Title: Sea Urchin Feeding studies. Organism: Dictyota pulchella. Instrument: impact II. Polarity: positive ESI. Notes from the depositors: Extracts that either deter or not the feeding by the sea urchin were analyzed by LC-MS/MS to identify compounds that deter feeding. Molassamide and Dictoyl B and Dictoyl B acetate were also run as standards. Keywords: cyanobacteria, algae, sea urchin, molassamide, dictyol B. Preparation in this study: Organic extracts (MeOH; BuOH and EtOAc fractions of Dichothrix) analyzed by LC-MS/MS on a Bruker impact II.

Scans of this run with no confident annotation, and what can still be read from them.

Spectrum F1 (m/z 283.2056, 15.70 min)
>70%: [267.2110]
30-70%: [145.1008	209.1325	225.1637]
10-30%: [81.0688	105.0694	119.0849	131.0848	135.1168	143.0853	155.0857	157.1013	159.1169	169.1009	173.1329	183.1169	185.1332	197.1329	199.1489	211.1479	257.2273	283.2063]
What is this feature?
Ion formula C20H27O+; adduct and structure open. (p = 1.00).
Peak assignments: 283.2063: C20H27O+ (precursor) | 225.1637: C17H21+ (loss of C3H6O) | 209.1325: C16H17+ (loss of C4H10O) | 155.0857: C12H11+ (loss of C8H16O) | 143.0853: C11H11+ (loss of C9H16O) | 119.0849: C9H11+ (loss of C11H16O) | 105.0694: C8H9+ (loss of C12H18O) | 81.0688: C6H9+

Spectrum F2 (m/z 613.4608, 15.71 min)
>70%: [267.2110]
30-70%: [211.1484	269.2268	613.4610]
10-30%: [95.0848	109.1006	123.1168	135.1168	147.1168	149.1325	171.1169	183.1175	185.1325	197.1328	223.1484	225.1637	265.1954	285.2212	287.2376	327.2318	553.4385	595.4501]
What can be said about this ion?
Best ion formula, uncertain: C42H61O3+. (p = 0.54).
Peak assignments: 613.4610: C42H61O3+ (precursor) | 595.4501: C42H59O2+ (loss of H2O) | 553.4385: C40H57O+ (loss of C2H4O2) | 327.2318: C22H31O2+ | 285.2212: C20H29O+ | 269.2268: C20H29+ | 267.2110: C20H27+ | 265.1954: C20H25+ | 225.1637: C17H21+ | 223.1484: C17H19+ | 149.1325: C11H17+ | 123.1168: C9H15+ | 109.1006: C8H13+ | 95.0848: C7H11+

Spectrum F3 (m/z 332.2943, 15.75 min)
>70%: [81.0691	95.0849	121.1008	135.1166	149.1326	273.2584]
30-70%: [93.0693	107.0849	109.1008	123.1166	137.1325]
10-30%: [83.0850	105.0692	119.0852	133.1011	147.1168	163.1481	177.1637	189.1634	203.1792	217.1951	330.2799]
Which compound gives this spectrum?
Ion formula C22H38NO+; adduct and structure open. (p = 1.00).
Peak assignments: 217.1951: C16H25+ (loss of C6H13NO) | 203.1792: C15H23+ (loss of C7H15NO) | 189.1634: C14H21+ (loss of C8H17NO) | 177.1637: C13H21+ (loss of C9H17NO) | 163.1481: C12H19+ (loss of C10H19NO) | 149.1326: C11H17+ (loss of C11H21NO) | 137.1325: C10H17+ (loss of C12H21NO) | 123.1166: C9H15+ | 119.0852: C9H11+ | 109.1008: C8H13+ | 107.0849: C8H11+ | 105.0692: C8H9+ | 95.0849: C7H11+ | 93.0693: C7H9+ | 83.0850: C6H11+ | 81.0691: C6H9+

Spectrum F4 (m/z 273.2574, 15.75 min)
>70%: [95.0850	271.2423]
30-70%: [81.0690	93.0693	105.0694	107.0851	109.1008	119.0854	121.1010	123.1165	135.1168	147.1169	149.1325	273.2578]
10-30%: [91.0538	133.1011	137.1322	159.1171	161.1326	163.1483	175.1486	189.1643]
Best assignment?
Ion formula C20H33+; adduct and structure open. (p = 1.00).
Peak assignments: 273.2578: C20H33+ (precursor) | 175.1486: C13H19+ (loss of C7H14) | 163.1483: C12H19+ (loss of C8H14) | 161.1326: C12H17+ (loss of C8H16) | 149.1325: C11H17+ (loss of C9H16) | 137.1322: C10H17+ (loss of C10H16) | 123.1165: C9H15+ (loss of C11H18) | 119.0854: C9H11+ (loss of C11H22) | 109.1008: C8H13+ (loss of C12H20) | 107.0851: C8H11+ (loss of C12H22) | 105.0694: C8H9+ (loss of C12H24) | 95.0850: C7H11+ (loss of C13H22) | 93.0693: C7H9+ (loss of C13H24) | 91.0538: C7H7+ (loss of C13H26) | 81.0690: C6H9+ (loss of C14H24)

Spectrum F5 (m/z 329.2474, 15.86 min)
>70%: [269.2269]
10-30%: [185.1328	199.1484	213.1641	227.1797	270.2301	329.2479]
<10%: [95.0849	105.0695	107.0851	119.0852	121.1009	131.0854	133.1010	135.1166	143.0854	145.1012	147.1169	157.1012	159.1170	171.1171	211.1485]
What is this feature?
Ion formula C22H33O2+; adduct and structure open.

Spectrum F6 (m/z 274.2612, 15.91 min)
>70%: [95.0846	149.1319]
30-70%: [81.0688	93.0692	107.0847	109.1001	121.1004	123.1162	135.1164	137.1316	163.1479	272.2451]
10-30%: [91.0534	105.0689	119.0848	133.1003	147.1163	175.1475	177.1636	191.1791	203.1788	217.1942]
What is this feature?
Unassigned.

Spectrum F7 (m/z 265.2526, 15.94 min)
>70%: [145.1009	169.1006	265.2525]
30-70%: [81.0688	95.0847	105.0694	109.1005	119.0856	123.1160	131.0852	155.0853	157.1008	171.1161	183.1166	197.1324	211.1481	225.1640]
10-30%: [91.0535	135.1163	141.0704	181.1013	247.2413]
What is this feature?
Best ion formula, uncertain: C18H33O+.

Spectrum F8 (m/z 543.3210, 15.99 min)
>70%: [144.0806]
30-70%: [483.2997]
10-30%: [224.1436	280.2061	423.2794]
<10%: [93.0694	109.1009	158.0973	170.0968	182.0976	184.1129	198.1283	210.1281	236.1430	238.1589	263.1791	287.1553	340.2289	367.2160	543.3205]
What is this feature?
Precursor loses C2H4O2 to 483.2997. Fragments with one fitting formula: 144.0806 C10H10N+.
